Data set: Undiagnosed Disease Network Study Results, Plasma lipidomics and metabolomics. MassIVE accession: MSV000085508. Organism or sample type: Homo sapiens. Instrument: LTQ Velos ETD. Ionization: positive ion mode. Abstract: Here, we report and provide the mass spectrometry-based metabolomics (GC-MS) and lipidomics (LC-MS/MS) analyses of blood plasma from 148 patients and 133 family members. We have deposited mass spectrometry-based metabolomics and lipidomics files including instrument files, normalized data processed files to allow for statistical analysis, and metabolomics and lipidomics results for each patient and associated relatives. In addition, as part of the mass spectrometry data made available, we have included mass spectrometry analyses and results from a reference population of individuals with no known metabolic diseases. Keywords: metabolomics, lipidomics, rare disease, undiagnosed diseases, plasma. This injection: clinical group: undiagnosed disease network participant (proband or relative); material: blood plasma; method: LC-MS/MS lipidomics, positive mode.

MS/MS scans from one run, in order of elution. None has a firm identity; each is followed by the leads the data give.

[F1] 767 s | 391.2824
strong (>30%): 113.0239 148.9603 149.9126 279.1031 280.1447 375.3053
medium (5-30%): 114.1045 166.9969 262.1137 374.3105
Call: Tentative composition C24H39O4+. A better scan would help confirm this. Some main peaks are unassigned, so the spectrum may be mixed.

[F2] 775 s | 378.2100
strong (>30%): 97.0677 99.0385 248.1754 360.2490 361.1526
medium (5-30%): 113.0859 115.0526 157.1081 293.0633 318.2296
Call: Composition C17H32NO8+; not identified further. A better scan would help confirm this. Some main peaks are unassigned, so the spectrum may be mixed.

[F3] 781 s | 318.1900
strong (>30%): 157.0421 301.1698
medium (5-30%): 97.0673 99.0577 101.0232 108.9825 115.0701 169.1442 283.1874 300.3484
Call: Composition C15H28NO6+; not identified further. A better scan would help confirm this. Some main peaks are unassigned, so the spectrum may be mixed.

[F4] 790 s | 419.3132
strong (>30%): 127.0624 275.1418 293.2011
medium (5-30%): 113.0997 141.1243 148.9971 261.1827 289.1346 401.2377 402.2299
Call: Composition C26H43O4+; not identified further. A better scan would help confirm this. Some main peaks are unassigned, so the spectrum may be mixed.

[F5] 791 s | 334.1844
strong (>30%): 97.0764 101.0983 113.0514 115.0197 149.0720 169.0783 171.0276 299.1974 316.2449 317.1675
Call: Composition C15H28NO7+; not identified further. A better scan would help confirm this. Some main peaks are unassigned, so the spectrum may be mixed.

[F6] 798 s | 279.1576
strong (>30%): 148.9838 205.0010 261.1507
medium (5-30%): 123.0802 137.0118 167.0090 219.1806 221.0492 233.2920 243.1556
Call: Composition C16H23O4+; not identified further. A better scan would help confirm this. Some main peaks are unassigned, so the spectrum may be mixed.

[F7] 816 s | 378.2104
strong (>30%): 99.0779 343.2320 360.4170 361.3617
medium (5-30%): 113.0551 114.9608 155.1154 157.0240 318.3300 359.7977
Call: Tentative composition C17H32NO8+. A better scan would help confirm this. Some main peaks are unassigned, so the spectrum may be mixed.

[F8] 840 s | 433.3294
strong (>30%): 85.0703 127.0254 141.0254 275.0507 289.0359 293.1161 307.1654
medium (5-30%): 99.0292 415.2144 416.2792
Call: Tentative composition C27H45O4+. A better scan would help confirm this. Some main peaks are unassigned, so the spectrum may be mixed.

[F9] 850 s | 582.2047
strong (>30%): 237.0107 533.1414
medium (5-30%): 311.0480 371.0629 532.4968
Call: Formula candidates: C29H32N3O10+ (score 0.09, explains 83%). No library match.

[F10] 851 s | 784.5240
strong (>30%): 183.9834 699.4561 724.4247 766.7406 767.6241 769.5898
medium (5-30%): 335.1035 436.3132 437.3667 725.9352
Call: Tentative composition C48H70N3O6+. Another ion of the same compound would help confirm this.

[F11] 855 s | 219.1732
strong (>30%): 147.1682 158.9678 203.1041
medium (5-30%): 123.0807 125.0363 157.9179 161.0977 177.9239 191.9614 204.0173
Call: Tentative composition C15H23O+. A better scan would help confirm this. Some main peaks are unassigned, so the spectrum may be mixed.

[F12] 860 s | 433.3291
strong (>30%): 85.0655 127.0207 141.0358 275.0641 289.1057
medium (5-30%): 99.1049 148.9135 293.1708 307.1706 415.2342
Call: Tentative composition C27H45O4+. A better scan would help confirm this. Some main peaks are unassigned, so the spectrum may be mixed.

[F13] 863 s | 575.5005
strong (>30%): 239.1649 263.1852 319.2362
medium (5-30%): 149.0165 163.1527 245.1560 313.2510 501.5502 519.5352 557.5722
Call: Composition C37H67O4+; not identified further. A better scan would help confirm this.

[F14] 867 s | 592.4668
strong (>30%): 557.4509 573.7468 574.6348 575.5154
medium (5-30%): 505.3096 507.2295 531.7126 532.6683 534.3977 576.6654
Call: Composition C32H67NO6P+; not identified further. A better scan would help confirm this. Some main peaks are unassigned, so the spectrum may be mixed.

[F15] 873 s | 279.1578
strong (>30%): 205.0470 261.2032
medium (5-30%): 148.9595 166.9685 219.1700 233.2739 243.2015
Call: Composition C16H23O4+; not identified further. A better scan would help confirm this. Some main peaks are unassigned, so the spectrum may be mixed.

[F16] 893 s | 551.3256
strong (>30%): 383.1398 [C22H24O4P+ (C12H24 lost)] 439.2019 [C26H32O4P+ (C8H16 lost)]
medium (5-30%): 495.2646 [C30H40O4P+ (C4H8 lost)]
Call: Tentatively bis(2,4-ditert-butylphenyl) phenyl phosphate, CC(C)(C)c1ccc(OP(=O)(Oc2ccccc2)Oc2ccc(C(C)(C)C)cc2C(C)(C)C)c(C(C)(C)C)c1 (C34H47O4P, [M+H]+). Class: Organic phosphoric acids and derivatives.
Structure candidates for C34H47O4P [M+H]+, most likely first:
- bis(2,4-ditert-butylphenyl) phenyl phosphate, CC(C)(C)c1ccc(OP(=O)(Oc2ccccc2)Oc2ccc(C(C)(C)C)cc2C(C)(C)C)c(C(C)(C)C)c1, p=55%
- other, p=45%

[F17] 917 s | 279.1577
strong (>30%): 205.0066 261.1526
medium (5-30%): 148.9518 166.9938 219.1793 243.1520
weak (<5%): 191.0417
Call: Composition C16H23O4+; not identified further. A better scan would help confirm this. Some main peaks are unassigned, so the spectrum may be mixed.

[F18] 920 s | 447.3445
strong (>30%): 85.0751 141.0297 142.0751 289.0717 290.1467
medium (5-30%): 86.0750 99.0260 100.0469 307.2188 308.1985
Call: Tentative composition C28H47O4+. A better scan would help confirm this. Some main peaks are unassigned, so the spectrum may be mixed.

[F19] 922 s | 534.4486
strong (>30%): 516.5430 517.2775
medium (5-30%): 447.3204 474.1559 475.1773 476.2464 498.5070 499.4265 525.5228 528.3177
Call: Tentative composition C33H60NO4+. A better scan would help confirm this. Some main peaks are unassigned, so the spectrum may be mixed.

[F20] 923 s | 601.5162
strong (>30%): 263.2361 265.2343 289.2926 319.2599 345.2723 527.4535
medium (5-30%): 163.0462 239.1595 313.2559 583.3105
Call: Tentative composition C39H69O4+. A better scan would help confirm this.

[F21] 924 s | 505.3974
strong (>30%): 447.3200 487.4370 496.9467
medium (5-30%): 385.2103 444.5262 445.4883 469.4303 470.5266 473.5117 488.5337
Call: Tentative composition C30H53N2O4+. A better scan would help confirm this. Some main peaks are unassigned, so the spectrum may be mixed.

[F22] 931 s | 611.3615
strong (>30%): 499.2385 [C32H36O3P+ (C8H16 lost)]
medium (5-30%): 443.1766 [C28H28O3P+ (C12H24 lost)] 500.2422 555.3017 [C36H44O3P+ (C4H8 lost)] 556.3042
Call: Tentative composition C40H52O3P+. Class: Benzene and substituted derivatives.
Structure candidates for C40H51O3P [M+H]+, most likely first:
- CC(C)(C)c1ccc(OP(Oc2ccc(-c3ccccc3)cc2)Oc2ccc(C(C)(C)C)cc2C(C)(C)C)c(C(C)(C)C)c1 (in silico), p=10%
- other, p=90%

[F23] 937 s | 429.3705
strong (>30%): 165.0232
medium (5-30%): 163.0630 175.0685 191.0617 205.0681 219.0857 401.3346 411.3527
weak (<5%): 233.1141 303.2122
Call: Composition C29H49O2+; not identified further. A better scan would help confirm this. Some main peaks are unassigned, so the spectrum may be mixed.

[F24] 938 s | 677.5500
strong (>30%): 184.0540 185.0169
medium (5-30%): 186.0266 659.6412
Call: Reads as inorganic or metal-containing ion. A better scan would help confirm this.

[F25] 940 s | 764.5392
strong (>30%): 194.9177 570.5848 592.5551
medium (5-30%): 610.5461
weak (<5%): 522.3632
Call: Tentative composition C40H79NO10P+. A better scan would help confirm this.

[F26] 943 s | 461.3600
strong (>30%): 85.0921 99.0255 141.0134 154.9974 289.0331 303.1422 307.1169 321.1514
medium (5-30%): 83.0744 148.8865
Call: Composition C29H49O4+; not identified further. A better scan would help confirm this. Some main peaks are unassigned, so the spectrum may be mixed.

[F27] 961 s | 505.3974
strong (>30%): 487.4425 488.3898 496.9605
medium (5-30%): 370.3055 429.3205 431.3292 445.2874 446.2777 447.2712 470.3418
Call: Tentative composition C30H53N2O4+. A better scan would help confirm this. Some main peaks are unassigned, so the spectrum may be mixed.

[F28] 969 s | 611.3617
strong (>30%): 499.2381 [C32H36O3P+ (C8H16 lost)]
medium (5-30%): 443.1763 [C28H28O3P+ (C12H24 lost)] 500.2418 555.3013 [C36H44O3P+ (C4H8 lost)] 556.3038
Call: Tentative composition C40H52O3P+. Class: Benzene and substituted derivatives.
Structure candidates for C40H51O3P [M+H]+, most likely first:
- CC(C)(C)c1ccc(OP(Oc2ccc(-c3ccccc3)cc2)Oc2ccc(C(C)(C)C)cc2C(C)(C)C)c(C(C)(C)C)c1 (in silico), p=10%
- other, p=90%

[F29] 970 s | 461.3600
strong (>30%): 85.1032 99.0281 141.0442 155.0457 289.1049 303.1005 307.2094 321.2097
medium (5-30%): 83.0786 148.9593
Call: Tentative composition C29H49O4+. A better scan would help confirm this. Some main peaks are unassigned, so the spectrum may be mixed.

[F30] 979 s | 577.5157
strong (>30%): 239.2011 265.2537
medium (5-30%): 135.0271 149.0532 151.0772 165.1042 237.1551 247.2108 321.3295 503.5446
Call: Tentative composition C37H69O4+.
